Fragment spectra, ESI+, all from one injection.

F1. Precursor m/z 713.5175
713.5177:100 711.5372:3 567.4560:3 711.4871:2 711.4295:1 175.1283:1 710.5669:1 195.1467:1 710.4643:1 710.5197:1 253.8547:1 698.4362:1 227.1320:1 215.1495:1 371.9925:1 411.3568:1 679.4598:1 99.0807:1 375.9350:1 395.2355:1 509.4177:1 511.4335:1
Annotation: Losses from the precursor: C6H10O4 to 567.4560. No formula scored well. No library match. RT = 6.3 min

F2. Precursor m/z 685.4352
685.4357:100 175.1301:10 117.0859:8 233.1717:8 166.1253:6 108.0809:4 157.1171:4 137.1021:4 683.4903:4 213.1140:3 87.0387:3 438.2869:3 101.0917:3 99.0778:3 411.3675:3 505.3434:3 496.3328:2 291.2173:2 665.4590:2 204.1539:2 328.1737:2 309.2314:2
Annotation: The ion is C42H63NaO4P+. This ion alone may not settle the call. RT = 6.4 min

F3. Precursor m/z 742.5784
562.5203:100[C36H68NO3+] 724.5739:79[C42H78NO8+ loss of H2O] 262.2522:74[C18H32N+] 544.5082:67[C36H66NO2+] 725.5714:63 739.5715:39 563.5153:29[C40H67O+] 545.5118:23 726.5884:22 740.5693:22 245.2236:19[C18H29+] 263.2522:16 546.5278:16[C36H68NO2+] 280.2611:13[C18H34NO+] 155.1034:13 324.2378:13[C15H34NO6+] 244.1790:12 445.3876:11[C26H53O5+] 201.1577:11 504.1000:11 131.0816:11 233.1746:11[C12H25O4+]
Annotation: C42H80NO9+; most likely C42H79NO9 as [M+H]+. No structure assigned. Class: Sphingolipids. Estimated probability 0.91. RT = 6.5 min

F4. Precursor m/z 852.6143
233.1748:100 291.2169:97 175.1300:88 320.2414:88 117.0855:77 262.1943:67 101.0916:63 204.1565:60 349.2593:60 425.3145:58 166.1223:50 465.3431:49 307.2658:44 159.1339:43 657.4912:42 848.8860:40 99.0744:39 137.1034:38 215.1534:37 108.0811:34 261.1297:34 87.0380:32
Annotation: Fragments with one fitting formula: 108.0811 C7H10N+. No formula scored well. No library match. RT = 6.5 min

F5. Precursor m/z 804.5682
273.1874:100 244.1654:93[C11H22N3O3+] 215.1448:81 117.0850:78 175.1301:71 186.1217:71[C8H16N3O2+] 302.2086:69 389.2537:69 99.0749:51 505.3365:50 233.1740:49[C12H25O4+] 447.2973:49 563.3763:48[C28H56N2O7P+] 185.1144:46 101.0907:42 157.1001:39[C12H13+] 679.4547:38 801.0419:37 157.1203:36 621.4183:33 737.5018:32[C44H70N2O5P+ loss of CH9NO2] 214.1363:32
Annotation: Best ion formula, uncertain: C45H79N3O7P+. This ion alone may not settle the call. Estimated probability 0.51. RT = 6.3 min

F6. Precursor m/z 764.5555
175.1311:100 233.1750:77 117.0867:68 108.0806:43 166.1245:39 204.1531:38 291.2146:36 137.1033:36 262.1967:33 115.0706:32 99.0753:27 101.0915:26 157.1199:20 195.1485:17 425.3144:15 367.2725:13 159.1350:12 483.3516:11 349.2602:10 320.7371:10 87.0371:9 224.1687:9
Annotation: Best ion formula, uncertain: C42H79NNaO9+. This ion alone may not settle the call. RT = 6.2 min

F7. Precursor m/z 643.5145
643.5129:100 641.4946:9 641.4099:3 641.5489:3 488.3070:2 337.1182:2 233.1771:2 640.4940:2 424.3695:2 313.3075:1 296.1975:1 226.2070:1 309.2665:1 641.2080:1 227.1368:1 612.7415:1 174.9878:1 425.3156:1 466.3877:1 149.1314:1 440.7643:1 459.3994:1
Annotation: Best ion formula, uncertain: C36H69N2O7+. What was isolated is the M+2 isotope of that ion. RT = 6.6 min

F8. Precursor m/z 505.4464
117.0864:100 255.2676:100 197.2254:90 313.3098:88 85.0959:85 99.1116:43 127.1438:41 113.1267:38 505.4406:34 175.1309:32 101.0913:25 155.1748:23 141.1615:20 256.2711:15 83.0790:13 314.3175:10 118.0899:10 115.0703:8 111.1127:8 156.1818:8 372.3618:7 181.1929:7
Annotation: Best ion formula, uncertain: C29H61O6+. Some main peaks are unassigned, so the spectrum may be mixed. RT = 6.2 min

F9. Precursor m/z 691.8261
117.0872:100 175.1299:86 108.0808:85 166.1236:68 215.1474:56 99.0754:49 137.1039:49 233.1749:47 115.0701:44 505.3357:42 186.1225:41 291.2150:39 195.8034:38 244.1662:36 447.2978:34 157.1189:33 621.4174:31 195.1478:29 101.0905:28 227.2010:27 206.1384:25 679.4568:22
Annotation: Fragments with one fitting formula: 166.1236 C10H16NO+, 108.0808 C7H10N+. No formula scored well. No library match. RT = 6.6 min

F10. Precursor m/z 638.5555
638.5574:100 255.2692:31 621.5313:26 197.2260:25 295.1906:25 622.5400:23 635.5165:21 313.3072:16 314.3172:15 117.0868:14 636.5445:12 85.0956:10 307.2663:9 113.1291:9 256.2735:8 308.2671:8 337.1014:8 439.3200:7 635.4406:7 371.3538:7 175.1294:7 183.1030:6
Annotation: Best ion formula, uncertain: C35H76NO8+. This ion alone may not settle the call. RT = 6.6 min

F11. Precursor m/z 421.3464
217.1580:100[C15H21O+] 421.3455:92[C30H45O+ precursor] 149.0194:58 127.1430:27 173.1322:23[C13H17+] 85.0945:20 218.1600:13 229.1992:12 161.1319:11[C12H17+] 189.1606:9 215.1775:8[C16H23+] 121.0978:8 198.9994:8 203.1780:8[C15H23+] 167.0339:8 337.2484:7[C24H33O+ loss of C6H12] 150.0223:7 174.1398:7 217.1944:7[C16H25+] 109.1010:6[C8H13+] 325.2435:6 403.3463:6
Annotation: Best ion formula, uncertain: C30H45O+. Estimated probability 0.57. RT = 6.2 min.
Chance of each structure: 0.07 CC(C)C1C(O)CC2(C)CCC3(C)C(=CCC4C5(C)C=CC(=O)C(C)(C)C5CCC43C)C12 as [M+H-H2O]+ | 0.04 C=C1CCC2(C)CCC3(C)C(=CCC4C5(C)CCC(=O)C(C)(C)C5=CCC43C)C2C1C as [M+H]+ | 0.89 none of these

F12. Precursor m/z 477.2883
397.3312:100[C22H46NaO4+ loss of SO3] 398.3312:21 475.3976:14 205.0158:11 387.2891:10 462.3675:9 271.2406:9[C20H31+] 420.9848:9 419.2343:8 398.0667:7 91.0480:7 108.0705:7 149.1299:7 262.1849:7 447.2339:7[C20H40NaO7S+ loss of C2H6] 359.3376:6 277.0556:6 239.1120:6[C9H19O7+] 155.0995:5 423.9992:5 169.1161:5 457.3527:5
Annotation: Best ion formula, uncertain: C22H46NaO7S+. This scan alone may not settle the call. Estimated probability 0.62. RT = 6.5 min.
Chance of each structure for C22H46O7S [M+Na]+: 0.28 2-[2-(2-hexadecoxyethoxy)ethoxy]ethyl hydrogen sulfate, CCCCCCCCCCCCCCCCOCCOCCOCCOS(=O)(=O)O | 0.72 none of these

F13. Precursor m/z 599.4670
411.3618:100[C29H47O+] 412.3652:36 317.1715:9[C19H25O4+] 413.3697:8 318.1712:4 597.4651:3
Annotation: C38H63O5+; most likely C38H62O5 as [M+H]+. No structure assigned. Estimated probability 0.73. RT = 6.6 min.
Chance of each structure for C38H62O5 [M+H]+: 0.15 CCC(CCC(C)C1CCC2C3C(=O)C=C4CC(OC(=O)CCCCCCCC(=O)O)CCC4(C)C3CCC12C)C(C)C (in silico) | 0.85 none of these

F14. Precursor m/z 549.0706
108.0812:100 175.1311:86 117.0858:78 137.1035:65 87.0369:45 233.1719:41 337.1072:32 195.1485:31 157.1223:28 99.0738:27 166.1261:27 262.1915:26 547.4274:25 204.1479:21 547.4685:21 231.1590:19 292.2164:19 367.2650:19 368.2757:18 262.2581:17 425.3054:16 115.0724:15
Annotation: Fragments with one fitting formula: 108.0812 C7H10N+. No formula scored well. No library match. RT = 6.5 min

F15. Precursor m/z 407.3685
407.3662:100[C30H47+ precursor] 203.1771:71[C15H23+] 269.2256:42[C20H29+] 217.1897:38 191.1774:36[C14H23+] 161.1291:28 255.2141:28 204.1766:19 405.1666:15 205.1931:13[C15H25+] 109.0989:12 123.1153:11[C9H15+] 337.2896:10[C25H37+ loss of C5H10] 187.1346:10 225.0529:10 223.0639:9 121.0946:9 145.0993:9[C11H13+] 309.2621:8 213.1705:7 316.2967:7 135.1086:6
Annotation: The ion is C30H47+. This scan alone may not settle the call. Estimated probability 0.97. RT = 6.4 min

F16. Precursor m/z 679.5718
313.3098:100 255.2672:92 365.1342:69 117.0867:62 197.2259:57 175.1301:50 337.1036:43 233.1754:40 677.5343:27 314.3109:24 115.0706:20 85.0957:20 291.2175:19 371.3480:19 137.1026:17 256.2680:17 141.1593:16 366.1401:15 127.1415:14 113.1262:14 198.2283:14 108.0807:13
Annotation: C38H79O9+; most likely C38H78O9 as [M+H]+. No structure assigned. RT = 6.8 min

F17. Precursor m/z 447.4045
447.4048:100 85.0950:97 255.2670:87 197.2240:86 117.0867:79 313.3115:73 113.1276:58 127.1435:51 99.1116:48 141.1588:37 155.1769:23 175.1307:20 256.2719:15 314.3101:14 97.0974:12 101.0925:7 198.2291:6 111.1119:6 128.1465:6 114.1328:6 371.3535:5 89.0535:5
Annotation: C26H55O5+; most likely C26H54O5 as [M+H]+. No structure assigned. Some main peaks are unassigned, so the spectrum may be mixed. RT = 6.1 min

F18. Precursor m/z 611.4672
423.3623:100[C30H47O+] 424.3630:41 609.5049:14 425.3649:9 189.1126:4[C9H17O4+] 287.2339:4[C20H31O+]
Annotation: C39H63O5+; most likely C39H62O5 as [M+H]+. No structure assigned. Class: Prenol lipids. This scan alone may not settle the call. Estimated probability 0.81. RT = 6.2 min

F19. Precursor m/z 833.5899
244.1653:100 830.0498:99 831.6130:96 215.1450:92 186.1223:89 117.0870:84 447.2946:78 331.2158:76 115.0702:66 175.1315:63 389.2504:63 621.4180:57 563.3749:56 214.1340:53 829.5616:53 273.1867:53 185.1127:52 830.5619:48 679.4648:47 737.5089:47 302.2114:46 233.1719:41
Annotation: Best ion formula, uncertain: C48H83NO8P+. What was isolated is the M+1 isotope of that ion. RT = 6.5 min

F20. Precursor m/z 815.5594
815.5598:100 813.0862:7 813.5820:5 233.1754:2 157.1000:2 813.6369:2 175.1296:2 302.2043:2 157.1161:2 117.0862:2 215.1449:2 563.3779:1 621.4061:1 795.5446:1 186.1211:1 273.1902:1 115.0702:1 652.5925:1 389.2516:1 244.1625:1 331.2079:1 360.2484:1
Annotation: Best ion formula, uncertain: C46H81NaO8P+. This ion alone may not settle the call. RT = 6.4 min

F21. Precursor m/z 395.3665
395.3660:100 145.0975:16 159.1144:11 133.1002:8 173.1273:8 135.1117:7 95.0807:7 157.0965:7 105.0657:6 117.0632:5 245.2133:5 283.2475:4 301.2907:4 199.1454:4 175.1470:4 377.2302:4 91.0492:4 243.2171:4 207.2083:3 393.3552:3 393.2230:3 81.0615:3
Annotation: The ion is C29H47+. This scan alone may not settle the call. RT = 6.5 min

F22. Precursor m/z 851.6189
233.1728:100[C12H25O4+] 175.1312:88[C9H19O3+] 137.1047:49 204.1539:49 117.0853:47 291.2189:39 349.2525:38[C25H33O+] 262.1931:38 108.0813:36[C7H10N+] 115.0709:32 847.6450:27 99.0758:26 320.2396:21[C16H34NO5+] 157.1200:19[C9H17O2+] 234.1736:17 271.2050:15[C19H27O+] 483.3568:14 253.1958:13[C19H25+] 320.7356:13 146.1023:12 101.0886:12 283.2676:12
Annotation: Best ion formula, uncertain: C48H88N2O8P+. This ion alone may not settle the call. Estimated probability 0.50. RT = 6.7 min

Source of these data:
Organism: Homo sapiens
Mass spectrometer: maXis
This injection: clinical group: healthy; material: skin
Data set: DrugMetabolism
Accession: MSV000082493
